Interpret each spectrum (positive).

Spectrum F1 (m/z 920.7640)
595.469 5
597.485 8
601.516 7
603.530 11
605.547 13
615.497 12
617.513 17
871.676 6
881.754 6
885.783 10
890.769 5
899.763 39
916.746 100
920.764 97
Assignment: The ion is C59H102NO6+. This scan alone may not settle the call. It comes off at 9.7 min.

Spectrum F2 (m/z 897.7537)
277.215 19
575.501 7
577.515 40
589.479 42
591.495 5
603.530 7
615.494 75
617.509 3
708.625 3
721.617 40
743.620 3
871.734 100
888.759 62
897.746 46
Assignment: Tentatively CCCCCC=CCC=CCCCCCCCC(=O)OCC(CO)OC(=O)CCCCCC(CCCCCCCCCCC)OC(=O)CCCCCCCCCCCCCCC or a related isomer (C55H102O7, [M+Na]+). Another ion of the same compound would help confirm this. Estimated probability 0.51. It comes off at 9.5 min.
Annotated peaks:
277.215 = C18H29O2+
897.746 = C55H102NaO7+ (precursor)

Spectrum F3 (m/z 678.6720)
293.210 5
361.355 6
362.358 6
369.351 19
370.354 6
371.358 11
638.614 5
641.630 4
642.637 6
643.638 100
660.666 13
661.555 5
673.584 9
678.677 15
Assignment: Tentatively the lipid Cer 44:1;O2 (C44H87NO3, [M+H]+). Estimated probability 0.63. It comes off at 9.3 min.
Annotated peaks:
369.351 = C27H45+
643.638 = C44H83O2+ loss of H2O + NH3
660.666 = C44H86NO2+ loss of H2O
678.677 = C44H88NO3+ (precursor)

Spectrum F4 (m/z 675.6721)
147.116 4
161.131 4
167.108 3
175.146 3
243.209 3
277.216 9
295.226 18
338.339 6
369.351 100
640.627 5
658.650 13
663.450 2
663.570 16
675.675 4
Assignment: Candidate ion formulas, none certain: C44H87N2O2+ (65% of fragment height). It comes off at 9.8 min.

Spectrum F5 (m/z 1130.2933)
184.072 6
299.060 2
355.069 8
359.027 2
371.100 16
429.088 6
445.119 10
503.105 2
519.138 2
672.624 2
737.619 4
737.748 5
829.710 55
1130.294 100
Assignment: Reads as siloxane background ion. This scan alone may not settle the call. Estimated probability 0.93. It comes off at 9.0 min.

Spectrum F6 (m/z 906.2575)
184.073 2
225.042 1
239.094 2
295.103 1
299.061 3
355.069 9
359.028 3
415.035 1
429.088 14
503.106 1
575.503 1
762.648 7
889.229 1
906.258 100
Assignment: Reads as siloxane background ion. This scan alone may not settle the call. Estimated probability 0.93. It comes off at 9.4 min.

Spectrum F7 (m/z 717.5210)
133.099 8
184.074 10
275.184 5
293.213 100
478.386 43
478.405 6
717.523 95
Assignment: Best ion formula, uncertain: C45H74KO4+. Another ion of the same compound would help confirm this. It comes off at 8.8 min.

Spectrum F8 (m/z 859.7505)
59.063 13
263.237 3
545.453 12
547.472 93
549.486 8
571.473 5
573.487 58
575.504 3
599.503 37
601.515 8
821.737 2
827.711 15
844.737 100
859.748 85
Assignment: Best ion formula, uncertain: C53H99N2O6+. Another ion of the same compound would help confirm this. Estimated probability 0.83. It comes off at 9.9 min.
Annotated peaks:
547.472 = C35H63O4+
549.486 = C35H65O4+
571.473 = C37H63O4+
573.487 = C37H65O4+
599.503 = C39H67O4+
859.748 = C53H99N2O6+ (precursor)

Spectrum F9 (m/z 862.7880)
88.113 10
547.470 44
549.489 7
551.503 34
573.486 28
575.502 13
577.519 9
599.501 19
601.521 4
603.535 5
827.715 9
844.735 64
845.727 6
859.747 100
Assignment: Best ion formula, uncertain: C54H104NO6+. Much of the strong signal is not assigned to this ion. It comes off at 9.9 min.

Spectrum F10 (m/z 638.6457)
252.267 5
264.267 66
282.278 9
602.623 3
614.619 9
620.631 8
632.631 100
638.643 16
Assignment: The ion is C41H84NO3+. Much of the strong signal is not assigned to this ion. It comes off at 8.9 min.

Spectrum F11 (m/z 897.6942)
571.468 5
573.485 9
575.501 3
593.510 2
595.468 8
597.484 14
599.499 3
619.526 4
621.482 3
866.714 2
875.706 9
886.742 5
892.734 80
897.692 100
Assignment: The ion is C57H94NaO6+. It comes off at 9.8 min.

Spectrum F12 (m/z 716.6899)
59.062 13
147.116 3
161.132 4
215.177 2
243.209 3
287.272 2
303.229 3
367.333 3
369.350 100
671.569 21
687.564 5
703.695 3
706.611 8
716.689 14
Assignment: Candidate ion formulas, none certain: C47H90NO3+ (64% of fragment height). It comes off at 9.3 min.

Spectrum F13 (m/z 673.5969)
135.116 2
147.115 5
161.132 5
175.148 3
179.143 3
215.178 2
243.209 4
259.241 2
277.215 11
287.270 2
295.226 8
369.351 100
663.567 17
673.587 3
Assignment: Probably CE 20:4, C47H76O2, as [M+H]+. Estimated probability 0.88. It comes off at 9.5 min.
Annotated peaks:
147.115 = C11H15+
161.132 = C12H17+
277.215 = C18H29O2+
369.351 = C27H45+
673.587 = C47H77O2+ (precursor)

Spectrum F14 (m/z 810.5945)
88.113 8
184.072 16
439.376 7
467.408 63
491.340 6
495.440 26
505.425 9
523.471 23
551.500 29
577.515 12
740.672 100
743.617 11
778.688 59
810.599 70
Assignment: Best ion formula, uncertain: C46H85NO8P+. This scan alone may not settle the call. It comes off at 9.8 min.

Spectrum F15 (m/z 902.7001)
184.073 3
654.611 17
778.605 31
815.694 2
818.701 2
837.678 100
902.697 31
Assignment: Best ion formula, uncertain: C52H97NNaO9+. Another ion of the same compound would help confirm this. Estimated probability 0.60. It comes off at 8.6 min.
Annotated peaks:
654.611 = C42H81NNaO2+
902.697 = C52H97NNaO9+ (precursor)

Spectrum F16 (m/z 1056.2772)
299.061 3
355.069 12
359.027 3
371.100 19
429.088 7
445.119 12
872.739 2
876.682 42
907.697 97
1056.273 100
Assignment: Reads as siloxane background ion. This scan alone may not settle the call. Estimated probability 0.93. It comes off at 8.7 min.

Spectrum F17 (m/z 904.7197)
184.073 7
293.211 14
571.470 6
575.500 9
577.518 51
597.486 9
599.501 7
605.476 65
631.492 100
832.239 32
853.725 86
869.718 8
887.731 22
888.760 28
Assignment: Best ion formula, uncertain: C54H99NO7P+. This scan alone may not settle the call. It comes off at 9.0 min.

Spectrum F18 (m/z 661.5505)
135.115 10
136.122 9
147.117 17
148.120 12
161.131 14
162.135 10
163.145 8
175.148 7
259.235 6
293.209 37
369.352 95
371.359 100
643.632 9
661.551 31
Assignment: Best ion formula, uncertain: C40H73N2O5+. Estimated probability 0.53. It comes off at 9.3 min.
Annotated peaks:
135.115 = C10H15+
147.117 = C11H15+
161.131 = C12H17+
163.145 = C7H19N2O2+
175.148 = C13H19+
293.209 = C18H29O3+
369.352 = C27H45+
661.551 = C40H73N2O5+ (precursor)

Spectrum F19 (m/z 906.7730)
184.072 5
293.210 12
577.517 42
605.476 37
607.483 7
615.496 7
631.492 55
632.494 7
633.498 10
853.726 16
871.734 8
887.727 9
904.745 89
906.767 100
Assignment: The ion is C55H104NO8+. This scan alone may not settle the call. It comes off at 9.0 min.

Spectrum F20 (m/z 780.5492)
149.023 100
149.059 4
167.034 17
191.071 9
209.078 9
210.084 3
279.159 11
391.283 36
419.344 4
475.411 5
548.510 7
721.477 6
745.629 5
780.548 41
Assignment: Tentatively the lipid PC 34:2 (C42H80NO8P, [M+Na]+). Estimated probability 0.56. It comes off at 9.8 min.
Annotated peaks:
149.023 = C8H5O3+
149.059 = C9H9O2+
167.034 = C8H7O4+
209.078 = C9H14NaO4+
279.159 = C16H23O4+
721.477 = C39H71NaO8P+ loss of C3H9N
780.548 = C42H80NNaO8P+ (precursor)

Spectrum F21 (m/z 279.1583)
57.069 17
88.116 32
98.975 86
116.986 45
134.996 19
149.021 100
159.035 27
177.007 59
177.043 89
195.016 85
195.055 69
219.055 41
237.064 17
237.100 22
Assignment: The ion is C16H23O4+. Much of the strong signal is not assigned to this ion. It comes off at 9.8 min.

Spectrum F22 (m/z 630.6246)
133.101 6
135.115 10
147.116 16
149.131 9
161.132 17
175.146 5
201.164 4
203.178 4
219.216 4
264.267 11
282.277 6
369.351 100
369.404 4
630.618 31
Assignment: Small ions: 161.132 C12H17+, 133.101 C10H13+. It comes off at 8.6 min.

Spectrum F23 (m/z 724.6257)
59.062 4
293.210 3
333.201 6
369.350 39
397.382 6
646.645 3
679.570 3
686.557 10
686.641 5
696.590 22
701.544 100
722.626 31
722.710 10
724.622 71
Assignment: Best ion formula, uncertain: C47H82NO4+. Much of the strong signal is not assigned to this ion. It comes off at 9.1 min.

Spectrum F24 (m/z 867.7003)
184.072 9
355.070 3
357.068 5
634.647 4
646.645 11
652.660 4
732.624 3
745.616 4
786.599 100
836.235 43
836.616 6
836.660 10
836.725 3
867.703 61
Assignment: Best ion formula, uncertain: C53H96NaO7+. Another ion of the same compound would help confirm this. Much of the strong signal is not assigned to this ion. It comes off at 9.1 min.

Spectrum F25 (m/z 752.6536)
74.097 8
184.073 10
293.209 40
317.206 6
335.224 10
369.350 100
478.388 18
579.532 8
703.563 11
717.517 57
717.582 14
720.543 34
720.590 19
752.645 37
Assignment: Best ion formula, uncertain: C49H86NO4+. Estimated probability 0.55. It comes off at 8.8 min.
Annotated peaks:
293.209 = C18H29O3+
335.224 = C23H29NO+•
369.350 = C27H45+
478.388 = C29H52NO4+
579.532 = C37H71O4+
752.645 = C49H86NO4+ (precursor)

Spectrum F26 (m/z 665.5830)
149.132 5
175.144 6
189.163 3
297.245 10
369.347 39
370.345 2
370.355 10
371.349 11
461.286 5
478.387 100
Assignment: Small ions: 149.132 C11H17+. Candidate ion formulas, none certain: C40H77N2O5+ (94% of fragment height). It comes off at 9.9 min.

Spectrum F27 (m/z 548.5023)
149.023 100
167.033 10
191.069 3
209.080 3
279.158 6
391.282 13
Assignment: The ion is C35H66NO3+. This scan alone may not settle the call. It comes off at 9.8 min.

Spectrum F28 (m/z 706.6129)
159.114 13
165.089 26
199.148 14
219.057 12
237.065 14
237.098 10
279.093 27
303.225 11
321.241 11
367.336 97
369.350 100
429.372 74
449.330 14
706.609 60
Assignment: Probably CE 20:4;O, C47H76O3, as [M+NH4]+. Estimated probability 0.74. It comes off at 9.8 min.
Annotated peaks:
199.148 = C15H19+
321.241 = C20H33O3+
367.336 = C27H43+
369.350 = C27H45+
429.372 = C29H49O2+
449.330 = C30H43NO2+•
706.609 = C47H80NO3+ (precursor)

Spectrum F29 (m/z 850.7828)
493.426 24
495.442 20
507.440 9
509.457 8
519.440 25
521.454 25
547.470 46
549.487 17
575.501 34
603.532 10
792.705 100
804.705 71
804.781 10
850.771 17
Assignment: Best ion formula, uncertain: C53H104NO6+. It comes off at 9.9 min.

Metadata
This injection: run type: pooled QC
Study: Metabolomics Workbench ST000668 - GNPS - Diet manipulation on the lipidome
